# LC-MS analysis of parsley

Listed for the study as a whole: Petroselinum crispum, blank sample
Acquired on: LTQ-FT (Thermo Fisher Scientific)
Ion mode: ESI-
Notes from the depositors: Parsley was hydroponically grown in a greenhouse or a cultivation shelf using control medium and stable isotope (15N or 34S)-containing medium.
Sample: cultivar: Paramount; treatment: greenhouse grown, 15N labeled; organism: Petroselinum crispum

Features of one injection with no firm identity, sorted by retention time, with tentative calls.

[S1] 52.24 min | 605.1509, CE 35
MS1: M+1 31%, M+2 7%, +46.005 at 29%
x=269.0510 y=100 <C8H13O10->
x=270.1252 y=85 <C17H18O3-•>
x=311.0811 y=4
x=312.1812 y=4
x=443.1544 y=3
x=444.2173 y=6
x=456.1382 y=4
x=473.1720 y=17
x=474.1511 y=40 <C24H26O10-•>
x=545.2770 y=3
x=546.2006 y=12
x=563.1783 y=10
x=564.1382 y=51
Call: Best ion formula, uncertain: C28H29O15-. This scan alone may not settle the call. Estimated probability 0.77.

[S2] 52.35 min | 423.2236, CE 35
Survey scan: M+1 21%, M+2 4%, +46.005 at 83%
x=161.0704 y=14
x=291.1461 y=100 <C13H23O7- (loss of C6H12O3)>
Call: Composition C19H35O10-; not identified further. This scan alone may not settle the call. Estimated probability 0.95.
Chance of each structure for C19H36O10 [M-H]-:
- CCCCCCCCOC1OC(COC2OCC(O)C(O)C2O)C(O)C(O)C1O (9%)
- CCCCCCCCOC1OC(CO)C(O)C(O)C1OC1OCC(O)C(O)C1O (4%)
- other (87%)

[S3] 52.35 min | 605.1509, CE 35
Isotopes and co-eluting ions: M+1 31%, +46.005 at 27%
x=269.0812 y=100 <C16H13O4->
x=311.0829 y=5
x=443.1506 y=4
x=473.1348 y=31
x=545.2053 y=14
x=563.1690 y=43
Call: Best ion formula, uncertain: C28H29O15-. This scan alone may not settle the call. Estimated probability 0.70.

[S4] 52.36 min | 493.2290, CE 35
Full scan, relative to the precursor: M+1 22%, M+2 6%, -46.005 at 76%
x=331.3645 y=8
x=447.1891 y=100 <C20H31O11- (loss of C2H6O)>
x=475.1495 y=5
Call: Best ion formula, uncertain: C22H37O12-. This scan alone may not settle the call. Estimated probability 0.88.

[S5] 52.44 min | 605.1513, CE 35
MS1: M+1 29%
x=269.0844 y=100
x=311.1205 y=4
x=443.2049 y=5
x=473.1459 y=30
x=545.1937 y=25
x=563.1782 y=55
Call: Best ion formula, uncertain: C28H29O15-. This scan alone may not settle the call.

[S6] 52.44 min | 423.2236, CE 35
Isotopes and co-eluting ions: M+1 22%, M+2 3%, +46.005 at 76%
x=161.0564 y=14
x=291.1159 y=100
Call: Composition C19H35O10-; not identified further. This scan alone may not settle the call. Some main peaks are unassigned, so the spectrum may be mixed.

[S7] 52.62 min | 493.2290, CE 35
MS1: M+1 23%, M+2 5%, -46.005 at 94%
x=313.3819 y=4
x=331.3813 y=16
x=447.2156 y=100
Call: Best ion formula, uncertain: C22H37O12-. This scan alone may not settle the call. Some main peaks are unassigned, so the spectrum may be mixed.

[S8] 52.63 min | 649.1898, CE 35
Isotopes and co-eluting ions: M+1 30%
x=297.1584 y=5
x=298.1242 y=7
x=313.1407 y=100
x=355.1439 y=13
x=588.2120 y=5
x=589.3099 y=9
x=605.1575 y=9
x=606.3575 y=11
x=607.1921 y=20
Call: Formula candidates: C29H33N2O15- (score 0.10, explains 69%). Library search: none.

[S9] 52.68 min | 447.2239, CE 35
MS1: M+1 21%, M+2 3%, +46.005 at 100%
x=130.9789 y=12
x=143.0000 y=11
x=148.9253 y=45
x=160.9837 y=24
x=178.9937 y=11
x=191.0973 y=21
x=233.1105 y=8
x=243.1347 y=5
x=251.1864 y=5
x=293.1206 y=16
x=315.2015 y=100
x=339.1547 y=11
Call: Best ion formula, uncertain: C21H35O10-. This scan alone may not settle the call. Some main peaks are unassigned, so the spectrum may be mixed.

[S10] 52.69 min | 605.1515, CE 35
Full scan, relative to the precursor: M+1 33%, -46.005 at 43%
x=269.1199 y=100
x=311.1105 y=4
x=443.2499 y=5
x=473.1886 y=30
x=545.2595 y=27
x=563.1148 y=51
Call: Best ion formula, uncertain: C28H29O15-. This scan alone may not settle the call. Some main peaks are unassigned, so the spectrum may be mixed.

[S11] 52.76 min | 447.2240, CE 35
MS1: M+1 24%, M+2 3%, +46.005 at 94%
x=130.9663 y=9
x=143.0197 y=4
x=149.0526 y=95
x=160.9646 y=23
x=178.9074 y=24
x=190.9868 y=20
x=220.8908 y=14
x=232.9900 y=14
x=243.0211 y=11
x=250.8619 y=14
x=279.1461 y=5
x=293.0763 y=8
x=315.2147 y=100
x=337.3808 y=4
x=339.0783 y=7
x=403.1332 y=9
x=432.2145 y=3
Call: Best ion formula, uncertain: C21H35O10-. This scan alone may not settle the call. Some main peaks are unassigned, so the spectrum may be mixed.

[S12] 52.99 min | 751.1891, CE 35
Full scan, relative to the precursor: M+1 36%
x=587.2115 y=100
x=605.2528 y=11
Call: Composition C37H35O17-; not identified further. This scan alone may not settle the call. Some main peaks are unassigned, so the spectrum may be mixed.

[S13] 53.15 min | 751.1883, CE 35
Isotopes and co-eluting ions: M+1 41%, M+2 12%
x=587.1783 y=100 <C29H31O13- (loss of C8H4O4)>
x=605.1781 y=11
Call: Best ion formula, uncertain: C37H35O17-. This scan alone may not settle the call. Estimated probability 0.88.

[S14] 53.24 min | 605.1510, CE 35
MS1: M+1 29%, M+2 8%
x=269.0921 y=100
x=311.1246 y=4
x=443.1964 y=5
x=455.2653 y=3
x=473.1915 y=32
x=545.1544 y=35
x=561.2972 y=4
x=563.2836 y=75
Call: Best ion formula, uncertain: C28H29O15-. This scan alone may not settle the call. Some main peaks are unassigned, so the spectrum may be mixed.

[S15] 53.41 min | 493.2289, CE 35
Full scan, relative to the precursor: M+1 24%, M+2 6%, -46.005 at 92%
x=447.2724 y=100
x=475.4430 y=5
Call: Best ion formula, uncertain: C22H37O12-. Another ion of the same compound would help confirm this. Some main peaks are unassigned, so the spectrum may be mixed.

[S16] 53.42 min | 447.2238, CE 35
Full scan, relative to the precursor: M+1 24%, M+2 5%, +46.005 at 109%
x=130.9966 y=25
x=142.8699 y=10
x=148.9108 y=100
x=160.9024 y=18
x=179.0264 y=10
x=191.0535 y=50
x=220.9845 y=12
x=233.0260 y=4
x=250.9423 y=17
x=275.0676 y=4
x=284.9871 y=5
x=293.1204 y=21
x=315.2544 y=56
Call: Best ion formula, uncertain: C21H35O10-. This scan alone may not settle the call. Some main peaks are unassigned, so the spectrum may be mixed.

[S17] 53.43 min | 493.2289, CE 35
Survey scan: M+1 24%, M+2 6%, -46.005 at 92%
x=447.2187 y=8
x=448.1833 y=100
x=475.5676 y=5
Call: Best ion formula, uncertain: C22H37O12-. Another ion of the same compound would help confirm this. Some main peaks are unassigned, so the spectrum may be mixed.

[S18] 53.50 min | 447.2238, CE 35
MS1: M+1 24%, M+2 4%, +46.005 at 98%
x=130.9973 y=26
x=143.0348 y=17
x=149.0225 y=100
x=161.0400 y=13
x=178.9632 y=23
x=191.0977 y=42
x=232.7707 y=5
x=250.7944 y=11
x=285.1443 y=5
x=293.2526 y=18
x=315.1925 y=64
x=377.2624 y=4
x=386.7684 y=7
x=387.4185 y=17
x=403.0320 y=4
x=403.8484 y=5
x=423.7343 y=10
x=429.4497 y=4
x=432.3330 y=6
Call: Best ion formula, uncertain: C21H35O10-. This scan alone may not settle the call. Some main peaks are unassigned, so the spectrum may be mixed.

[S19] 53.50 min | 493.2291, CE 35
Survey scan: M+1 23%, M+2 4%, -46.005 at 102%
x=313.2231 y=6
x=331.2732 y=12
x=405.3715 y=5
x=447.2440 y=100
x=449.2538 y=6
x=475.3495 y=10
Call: Best ion formula, uncertain: C22H37O12-. Another ion of the same compound would help confirm this. Some main peaks are unassigned, so the spectrum may be mixed.

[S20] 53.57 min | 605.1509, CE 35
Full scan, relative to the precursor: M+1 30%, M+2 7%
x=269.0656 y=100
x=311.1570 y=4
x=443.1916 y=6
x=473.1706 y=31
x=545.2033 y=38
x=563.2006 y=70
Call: Best ion formula, uncertain: C28H29O15-. Some main peaks are unassigned, so the spectrum may be mixed.

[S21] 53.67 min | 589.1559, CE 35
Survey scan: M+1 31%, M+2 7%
x=253.0720 y=100 <C12H13O6->
x=295.1590 y=18
x=457.0657 y=4
x=547.1727 y=12
Call: Best ion formula, uncertain: C28H29O14-. Estimated probability 0.65.

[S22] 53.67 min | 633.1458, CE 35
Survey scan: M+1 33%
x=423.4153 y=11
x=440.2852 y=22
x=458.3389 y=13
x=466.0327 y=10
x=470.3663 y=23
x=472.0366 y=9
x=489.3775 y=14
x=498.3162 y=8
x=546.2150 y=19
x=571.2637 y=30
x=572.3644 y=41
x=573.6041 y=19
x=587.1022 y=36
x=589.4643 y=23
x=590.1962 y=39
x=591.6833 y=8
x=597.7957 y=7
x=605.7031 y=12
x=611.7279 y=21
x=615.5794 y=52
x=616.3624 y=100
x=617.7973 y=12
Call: Best ion formula, uncertain: C29H29O16-. Some main peaks are unassigned, so the spectrum may be mixed.
